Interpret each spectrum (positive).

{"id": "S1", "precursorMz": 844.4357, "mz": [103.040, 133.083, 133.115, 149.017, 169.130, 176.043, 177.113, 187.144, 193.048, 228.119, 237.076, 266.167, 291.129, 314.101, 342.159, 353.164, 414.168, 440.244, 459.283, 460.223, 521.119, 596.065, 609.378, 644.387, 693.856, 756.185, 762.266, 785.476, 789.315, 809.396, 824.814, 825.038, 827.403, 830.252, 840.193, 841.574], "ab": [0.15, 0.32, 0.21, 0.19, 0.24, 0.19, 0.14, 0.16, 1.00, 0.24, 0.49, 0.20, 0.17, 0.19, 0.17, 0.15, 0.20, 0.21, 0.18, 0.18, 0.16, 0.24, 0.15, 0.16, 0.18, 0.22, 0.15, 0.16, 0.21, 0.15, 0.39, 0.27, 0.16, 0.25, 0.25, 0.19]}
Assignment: Precursor loses NH3 to 827.403, H2O + NH3 to 809.396. Retention 229 s.

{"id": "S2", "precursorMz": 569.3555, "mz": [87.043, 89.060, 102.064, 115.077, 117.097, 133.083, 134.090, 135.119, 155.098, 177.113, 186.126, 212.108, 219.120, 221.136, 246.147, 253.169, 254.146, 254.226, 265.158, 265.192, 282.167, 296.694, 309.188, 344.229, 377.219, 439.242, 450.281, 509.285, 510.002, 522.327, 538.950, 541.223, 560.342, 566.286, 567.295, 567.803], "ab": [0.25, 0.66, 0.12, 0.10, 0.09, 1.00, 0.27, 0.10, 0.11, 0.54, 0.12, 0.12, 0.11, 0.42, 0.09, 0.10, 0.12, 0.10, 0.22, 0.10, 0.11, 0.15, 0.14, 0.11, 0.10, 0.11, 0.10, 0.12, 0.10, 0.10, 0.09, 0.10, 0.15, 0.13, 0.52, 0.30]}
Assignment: Small ions: 102.064 C3H8N3O+, 89.060 C4H9O2+, 87.043 C4H7O2+. Retention 212 s.

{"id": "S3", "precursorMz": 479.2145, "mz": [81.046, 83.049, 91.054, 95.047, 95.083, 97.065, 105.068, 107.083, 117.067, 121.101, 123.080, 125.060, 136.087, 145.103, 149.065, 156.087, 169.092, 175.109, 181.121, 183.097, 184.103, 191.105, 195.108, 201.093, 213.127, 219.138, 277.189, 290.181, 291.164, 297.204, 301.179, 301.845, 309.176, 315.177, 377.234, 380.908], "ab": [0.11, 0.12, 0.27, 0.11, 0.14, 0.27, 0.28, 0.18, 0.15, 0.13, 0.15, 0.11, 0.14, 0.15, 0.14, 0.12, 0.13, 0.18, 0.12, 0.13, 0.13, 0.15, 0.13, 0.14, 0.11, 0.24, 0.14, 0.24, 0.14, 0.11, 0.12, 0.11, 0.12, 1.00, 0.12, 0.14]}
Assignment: Small ions: 81.046 C4H5N2+. Retention 138 s.

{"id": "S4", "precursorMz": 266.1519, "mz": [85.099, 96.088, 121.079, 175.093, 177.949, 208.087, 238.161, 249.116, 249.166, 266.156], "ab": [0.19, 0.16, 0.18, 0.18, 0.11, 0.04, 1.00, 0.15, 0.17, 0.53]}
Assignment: Candidate ion formulas, none certain: C18H20NO+ 0.58. Top candidate: [M+H]+ of C18H19NO. Retention 118 s.

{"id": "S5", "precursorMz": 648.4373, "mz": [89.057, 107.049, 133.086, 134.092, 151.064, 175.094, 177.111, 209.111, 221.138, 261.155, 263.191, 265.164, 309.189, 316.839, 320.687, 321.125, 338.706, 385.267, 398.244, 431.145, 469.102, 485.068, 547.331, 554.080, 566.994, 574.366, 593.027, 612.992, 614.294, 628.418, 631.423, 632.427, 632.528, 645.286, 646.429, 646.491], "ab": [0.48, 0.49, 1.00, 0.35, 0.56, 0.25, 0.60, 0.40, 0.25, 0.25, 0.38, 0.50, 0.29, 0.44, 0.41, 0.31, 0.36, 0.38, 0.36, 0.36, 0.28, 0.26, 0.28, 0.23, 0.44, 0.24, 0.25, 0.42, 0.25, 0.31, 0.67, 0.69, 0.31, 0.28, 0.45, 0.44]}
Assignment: Ion formula probably C33H62NO11+. The call may need more than this one scan. Retention 240 s.

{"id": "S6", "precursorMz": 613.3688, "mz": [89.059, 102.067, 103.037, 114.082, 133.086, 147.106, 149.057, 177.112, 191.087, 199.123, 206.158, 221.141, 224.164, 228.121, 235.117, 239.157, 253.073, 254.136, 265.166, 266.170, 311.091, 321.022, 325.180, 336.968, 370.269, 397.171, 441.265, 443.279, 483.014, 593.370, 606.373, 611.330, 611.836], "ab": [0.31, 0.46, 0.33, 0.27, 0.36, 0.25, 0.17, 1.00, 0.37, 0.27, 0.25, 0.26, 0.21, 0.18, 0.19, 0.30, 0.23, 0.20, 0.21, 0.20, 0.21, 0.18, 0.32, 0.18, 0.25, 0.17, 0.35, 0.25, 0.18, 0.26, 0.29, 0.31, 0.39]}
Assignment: Small ions: 103.037 C4H7O3+, 89.059 C4H9O2+. Retention 218 s.

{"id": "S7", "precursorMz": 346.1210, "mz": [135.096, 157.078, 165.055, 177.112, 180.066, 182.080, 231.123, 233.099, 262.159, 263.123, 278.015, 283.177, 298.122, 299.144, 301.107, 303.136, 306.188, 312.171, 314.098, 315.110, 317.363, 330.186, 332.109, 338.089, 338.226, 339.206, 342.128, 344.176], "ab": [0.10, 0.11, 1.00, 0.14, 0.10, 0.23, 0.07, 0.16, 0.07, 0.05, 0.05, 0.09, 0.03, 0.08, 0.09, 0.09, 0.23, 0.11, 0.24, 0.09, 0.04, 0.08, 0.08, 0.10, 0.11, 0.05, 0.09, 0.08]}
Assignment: Candidate ion formulas, none certain: C17H20N3O3S+ 0.32. Retention 181 s.

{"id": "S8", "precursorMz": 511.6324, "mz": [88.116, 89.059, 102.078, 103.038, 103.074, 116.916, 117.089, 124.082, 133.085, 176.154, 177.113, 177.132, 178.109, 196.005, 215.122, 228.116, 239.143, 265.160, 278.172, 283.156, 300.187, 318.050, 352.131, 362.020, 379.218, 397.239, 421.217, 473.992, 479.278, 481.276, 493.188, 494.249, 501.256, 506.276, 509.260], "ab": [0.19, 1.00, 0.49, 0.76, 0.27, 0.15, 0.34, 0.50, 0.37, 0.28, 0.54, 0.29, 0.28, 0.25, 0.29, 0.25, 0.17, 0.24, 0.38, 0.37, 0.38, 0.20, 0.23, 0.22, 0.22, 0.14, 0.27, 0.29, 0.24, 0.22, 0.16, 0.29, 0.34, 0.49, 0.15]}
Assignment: Small ions: 103.038 C4H7O3+, 89.059 C4H9O2+. Retention 229 s.

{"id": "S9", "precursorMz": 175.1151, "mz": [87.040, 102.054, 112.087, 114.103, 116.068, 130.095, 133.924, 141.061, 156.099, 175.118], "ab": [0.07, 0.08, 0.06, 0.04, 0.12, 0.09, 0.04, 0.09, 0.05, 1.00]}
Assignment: Ion formula probably C8H16NO3+. What was isolated is the M+1 isotope of that ion. Retention 51 s.

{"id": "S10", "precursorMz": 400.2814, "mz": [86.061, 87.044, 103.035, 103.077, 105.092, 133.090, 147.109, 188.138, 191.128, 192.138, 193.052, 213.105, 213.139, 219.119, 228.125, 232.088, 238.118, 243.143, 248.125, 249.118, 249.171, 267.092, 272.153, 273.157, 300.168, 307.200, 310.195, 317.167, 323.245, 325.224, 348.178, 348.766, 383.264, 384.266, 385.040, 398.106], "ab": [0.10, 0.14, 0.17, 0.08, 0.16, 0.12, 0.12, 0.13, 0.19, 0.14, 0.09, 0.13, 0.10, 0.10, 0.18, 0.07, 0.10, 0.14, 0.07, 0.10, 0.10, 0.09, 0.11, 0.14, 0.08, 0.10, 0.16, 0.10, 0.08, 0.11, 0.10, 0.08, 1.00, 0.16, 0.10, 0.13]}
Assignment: Small ions: 105.092 C5H13O2+, 103.077 C5H11O2+, 87.044 C4H7O2+, 86.061 C4H8NO+. Retention 196 s.

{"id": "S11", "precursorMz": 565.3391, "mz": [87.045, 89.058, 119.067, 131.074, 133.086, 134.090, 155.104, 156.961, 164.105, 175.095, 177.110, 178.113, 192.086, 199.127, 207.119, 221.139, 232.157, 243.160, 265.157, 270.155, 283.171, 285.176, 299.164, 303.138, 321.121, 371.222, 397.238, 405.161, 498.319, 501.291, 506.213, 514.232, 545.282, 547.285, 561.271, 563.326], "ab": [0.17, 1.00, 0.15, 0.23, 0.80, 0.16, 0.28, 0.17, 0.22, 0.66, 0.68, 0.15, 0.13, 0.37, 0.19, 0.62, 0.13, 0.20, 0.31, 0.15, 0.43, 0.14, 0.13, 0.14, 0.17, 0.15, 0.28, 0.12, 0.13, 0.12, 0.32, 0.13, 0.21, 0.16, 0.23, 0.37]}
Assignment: Small ions: 89.058 C4H9O2+, 87.045 C4H7O2+. Retention 233 s.

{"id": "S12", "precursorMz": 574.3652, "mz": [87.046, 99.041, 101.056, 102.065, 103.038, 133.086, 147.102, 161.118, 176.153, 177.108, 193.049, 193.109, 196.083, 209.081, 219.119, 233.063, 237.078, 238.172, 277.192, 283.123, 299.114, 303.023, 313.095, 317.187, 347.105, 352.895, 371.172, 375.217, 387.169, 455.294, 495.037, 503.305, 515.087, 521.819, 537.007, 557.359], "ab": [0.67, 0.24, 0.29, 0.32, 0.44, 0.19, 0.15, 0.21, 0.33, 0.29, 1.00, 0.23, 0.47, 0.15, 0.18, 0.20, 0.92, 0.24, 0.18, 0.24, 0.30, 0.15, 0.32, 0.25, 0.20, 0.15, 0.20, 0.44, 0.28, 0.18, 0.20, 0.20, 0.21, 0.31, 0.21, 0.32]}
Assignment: Small ions: 103.038 C4H7O3+, 87.046 C4H7O2+. Retention 240 s.

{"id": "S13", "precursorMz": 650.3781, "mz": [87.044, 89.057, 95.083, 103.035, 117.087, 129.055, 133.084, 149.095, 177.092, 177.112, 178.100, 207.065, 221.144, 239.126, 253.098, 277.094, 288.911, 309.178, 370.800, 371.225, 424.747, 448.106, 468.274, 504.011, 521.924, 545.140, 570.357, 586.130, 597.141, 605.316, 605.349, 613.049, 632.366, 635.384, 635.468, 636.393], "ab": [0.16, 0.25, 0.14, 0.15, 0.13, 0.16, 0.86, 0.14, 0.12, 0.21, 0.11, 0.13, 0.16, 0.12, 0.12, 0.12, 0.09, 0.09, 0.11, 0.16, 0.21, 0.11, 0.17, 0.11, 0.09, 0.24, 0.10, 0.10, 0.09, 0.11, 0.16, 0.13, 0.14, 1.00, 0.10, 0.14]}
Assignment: Precursor loses H2O to 632.366, C2H7N to 605.316. Small ions: 87.044 C4H7O2+. Retention 180 s.

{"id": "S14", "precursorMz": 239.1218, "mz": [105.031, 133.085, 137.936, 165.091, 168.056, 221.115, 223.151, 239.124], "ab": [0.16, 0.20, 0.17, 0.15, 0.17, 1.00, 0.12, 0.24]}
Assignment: Candidate ion formulas, none certain: C8H19N2O6+ 0.53. Top candidate: [M+H]+ of C8H18N2O6. Assuming C8H19N2O6+: peaks explained: 221.115 C8H17N2O5+, 133.085 C6H13O3+, 105.031 C2H5N2O3+. Retention 224 s.

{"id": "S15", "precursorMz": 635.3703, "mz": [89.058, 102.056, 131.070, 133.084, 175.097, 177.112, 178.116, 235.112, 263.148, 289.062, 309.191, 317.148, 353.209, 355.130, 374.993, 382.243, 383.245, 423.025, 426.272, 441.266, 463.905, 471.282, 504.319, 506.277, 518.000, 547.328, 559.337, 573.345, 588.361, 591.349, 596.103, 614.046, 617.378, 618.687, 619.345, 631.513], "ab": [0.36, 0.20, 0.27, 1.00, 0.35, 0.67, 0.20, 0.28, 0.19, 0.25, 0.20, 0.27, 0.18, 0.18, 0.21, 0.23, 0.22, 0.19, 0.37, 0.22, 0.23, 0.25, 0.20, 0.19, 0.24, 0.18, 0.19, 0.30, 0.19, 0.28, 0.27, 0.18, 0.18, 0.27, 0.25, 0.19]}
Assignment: Small ions: 102.056 C4H8NO2+, 89.058 C4H9O2+. Retention 182 s.

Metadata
Source: Homo sapiens
Mass spectrometer: maXis
Preparation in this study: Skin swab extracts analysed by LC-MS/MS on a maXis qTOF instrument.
Run details: material: skin swab extract
Project: skin swabs
MassIVE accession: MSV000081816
